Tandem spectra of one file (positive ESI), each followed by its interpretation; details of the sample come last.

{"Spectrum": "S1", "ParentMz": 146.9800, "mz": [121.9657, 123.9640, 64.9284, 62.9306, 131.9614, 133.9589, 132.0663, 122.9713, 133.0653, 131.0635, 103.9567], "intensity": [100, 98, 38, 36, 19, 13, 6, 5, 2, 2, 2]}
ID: Likely inorganic or metal-containing ion. Confidence 0.80. tR 13.1 min.

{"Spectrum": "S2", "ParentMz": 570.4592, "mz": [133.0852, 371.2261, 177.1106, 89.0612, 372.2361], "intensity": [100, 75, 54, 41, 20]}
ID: Likely formula C29H60O9 ([M+NH4]+, ion C29H64NO9+). Class: Organooxygen compounds. This scan alone may not settle the call. Confidence 0.75. tR 8.1 min.
Peak assignments: 133.0852: C6H13O3+; 371.2261: C16H35O9+
Possible structures for C29H60O9 [M+NH4]+ (probability): CCCCCCCCCCCCCOCCOCCOCCOCCOCCOCCOCCOCCO, p=13%; CC(C)CCCCCCCCCCOCCOCCOCCOCCOCCOCCOCCOCCO, p=4%; something else, p=83%

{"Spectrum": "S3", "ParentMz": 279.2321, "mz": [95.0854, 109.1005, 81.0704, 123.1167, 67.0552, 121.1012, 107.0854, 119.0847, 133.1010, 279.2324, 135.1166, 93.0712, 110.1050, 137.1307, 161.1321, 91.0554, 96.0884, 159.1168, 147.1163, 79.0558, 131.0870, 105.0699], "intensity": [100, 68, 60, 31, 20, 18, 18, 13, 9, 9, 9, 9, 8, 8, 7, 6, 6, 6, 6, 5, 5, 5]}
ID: Probably FA 18:3, C18H30O2, as [M+H]+. Confidence 0.81. tR 6.9 min.
Peak assignments: 81.0704: C6H9+; 95.0854: C7H11+; 105.0699: C8H9+; 107.0854: C8H11+; 109.1005: C8H13+; 119.0847: C9H11+; 121.1012: C9H13+; 123.1167: C9H15+; 133.1010: C10H13+; 135.1166: C10H15+; 147.1163: C11H15+; 161.1321: C12H17+; 279.2324: C18H31O2+ (precursor)

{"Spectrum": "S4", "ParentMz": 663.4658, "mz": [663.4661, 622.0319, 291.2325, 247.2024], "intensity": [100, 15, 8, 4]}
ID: Ion formula probably C33H68NaO11+. This ion alone may not settle the call. tR 8.1 min.

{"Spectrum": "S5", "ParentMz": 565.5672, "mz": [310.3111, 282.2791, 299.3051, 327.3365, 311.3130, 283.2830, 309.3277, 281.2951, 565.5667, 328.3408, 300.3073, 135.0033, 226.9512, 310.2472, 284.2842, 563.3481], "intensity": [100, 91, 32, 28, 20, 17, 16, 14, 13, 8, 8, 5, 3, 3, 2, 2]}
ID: [M+H]+ of C36H72N2O2; a weak lead is N-[2-(hexadecanoylamino)ethyl]octadecanamide, CCCCCCCCCCCCCCCCCC(=O)NCCNC(=O)CCCCCCCCCCCCCCC or something close to it. Class: Fatty Acyls. Confidence 0.64. tR 13.1 min.
Peak assignments: 281.2951: C18H37N2+; 282.2791: C18H36NO+; 299.3051: C18H39N2O+; 310.3111: C20H40NO+; 327.3365: C20H43N2O+; 565.5667: C36H73N2O2+ (precursor)
Possible structures for C36H72N2O2 [M+H]+ (probability): N-[2-(hexadecanoylamino)ethyl]octadecanamide, CCCCCCCCCCCCCCCCCC(=O)NCCNC(=O)CCCCCCCCCCCCCCC, p=64%; something else, p=36%

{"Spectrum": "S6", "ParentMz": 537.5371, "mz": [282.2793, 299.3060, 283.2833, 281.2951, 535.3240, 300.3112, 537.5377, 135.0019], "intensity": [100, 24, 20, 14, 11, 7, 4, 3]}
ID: [M+H]+ of C34H68N2O2; a weak lead is N-[2-(hexadecanoylamino)ethyl]hexadecanamide, CCCCCCCCCCCCCCCC(=O)NCCNC(=O)CCCCCCCCCCCCCCC or something close to it. Class: Fatty Acyls. Confidence 0.68. tR 12.0 min.
Peak assignments: 281.2951: C18H37N2+; 282.2793: C18H36NO+; 299.3060: C18H39N2O+; 537.5377: C34H69N2O2+ (precursor)
Possible structures for C34H68N2O2 [M+H]+ (probability): N-[2-(hexadecanoylamino)ethyl]hexadecanamide, CCCCCCCCCCCCCCCC(=O)NCCNC(=O)CCCCCCCCCCCCCCC, p=68%; something else, p=32%

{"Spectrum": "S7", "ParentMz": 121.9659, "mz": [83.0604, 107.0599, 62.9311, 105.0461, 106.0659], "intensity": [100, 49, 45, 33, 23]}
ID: Likely inorganic or metal-containing ion. This scan alone may not settle the call. Confidence 0.78. tR 13.1 min.

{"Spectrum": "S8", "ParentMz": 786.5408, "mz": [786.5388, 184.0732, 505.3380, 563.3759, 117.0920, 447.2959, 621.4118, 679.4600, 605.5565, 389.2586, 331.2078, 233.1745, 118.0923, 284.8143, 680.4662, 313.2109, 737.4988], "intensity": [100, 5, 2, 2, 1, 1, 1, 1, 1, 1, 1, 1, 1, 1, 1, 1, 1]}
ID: Ion formula probably C44H78NNaO7P+. This ion alone may not settle the call. tR 10.1 min.

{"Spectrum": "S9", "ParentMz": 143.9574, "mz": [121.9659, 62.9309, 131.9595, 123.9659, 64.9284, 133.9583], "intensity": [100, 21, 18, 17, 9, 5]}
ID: Likely inorganic or metal-containing ion. Confidence 0.80. tR 12.5 min.

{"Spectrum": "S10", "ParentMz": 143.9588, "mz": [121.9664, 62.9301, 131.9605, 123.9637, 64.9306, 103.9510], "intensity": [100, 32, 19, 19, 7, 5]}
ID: Likely inorganic or metal-containing ion. Confidence 0.80. tR 11.6 min.

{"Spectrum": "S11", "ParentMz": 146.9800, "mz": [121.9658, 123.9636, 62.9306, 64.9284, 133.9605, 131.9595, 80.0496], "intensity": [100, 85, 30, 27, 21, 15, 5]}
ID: Likely inorganic or metal-containing ion. Confidence 0.80. tR 12.0 min.

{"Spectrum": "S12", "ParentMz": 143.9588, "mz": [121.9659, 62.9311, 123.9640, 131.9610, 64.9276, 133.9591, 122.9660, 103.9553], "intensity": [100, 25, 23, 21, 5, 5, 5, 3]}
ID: Likely inorganic or metal-containing ion. Confidence 0.80. tR 12.1 min.

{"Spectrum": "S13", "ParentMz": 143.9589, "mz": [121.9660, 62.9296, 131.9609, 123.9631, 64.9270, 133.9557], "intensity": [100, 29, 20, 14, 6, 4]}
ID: Likely inorganic or metal-containing ion. Confidence 0.80. tR 13.0 min.

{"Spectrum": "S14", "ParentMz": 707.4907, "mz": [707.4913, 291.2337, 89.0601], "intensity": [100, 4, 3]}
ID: Ion formula probably C35H72NaO12+. This ion alone may not settle the call. tR 8.1 min.

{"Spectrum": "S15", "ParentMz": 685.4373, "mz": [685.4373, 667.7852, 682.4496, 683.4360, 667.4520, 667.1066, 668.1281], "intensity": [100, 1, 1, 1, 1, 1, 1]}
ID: Ion formula C42H63NaO4P+; adduct and structure open. This ion alone may not settle the call. tR 11.8 min.

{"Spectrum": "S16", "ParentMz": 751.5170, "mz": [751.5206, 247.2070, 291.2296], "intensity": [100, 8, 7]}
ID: Ion formula probably C37H76NaO13+. This ion alone may not settle the call. tR 8.1 min.

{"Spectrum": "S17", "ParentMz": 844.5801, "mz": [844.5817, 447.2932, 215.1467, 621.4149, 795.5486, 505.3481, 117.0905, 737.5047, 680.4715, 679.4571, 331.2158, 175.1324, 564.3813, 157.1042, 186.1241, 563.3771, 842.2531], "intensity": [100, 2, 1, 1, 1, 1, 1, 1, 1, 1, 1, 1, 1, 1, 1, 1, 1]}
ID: Ion formula probably C49H83NO8P+. This scan alone may not settle the call. tR 10.5 min.

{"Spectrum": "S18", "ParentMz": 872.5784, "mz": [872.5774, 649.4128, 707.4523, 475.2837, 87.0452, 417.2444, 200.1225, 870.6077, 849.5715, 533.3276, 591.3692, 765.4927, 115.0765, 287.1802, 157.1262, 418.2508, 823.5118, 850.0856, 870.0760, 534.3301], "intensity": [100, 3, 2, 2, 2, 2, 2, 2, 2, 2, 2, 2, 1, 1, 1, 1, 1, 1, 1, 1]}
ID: Ion formula probably C50H83NO9P+. This scan alone may not settle the call. tR 10.9 min.

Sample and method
Source given for the study: food metagenome
Instrument: maXis
Method: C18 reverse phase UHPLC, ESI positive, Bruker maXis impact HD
Material: Cheese_cow_semi_hard_or_soft
Extract: ethanol-water (19:1)
Setting: solid material, frozen
Study: GFOP - Food - Beverage - Data set 1
Keywords: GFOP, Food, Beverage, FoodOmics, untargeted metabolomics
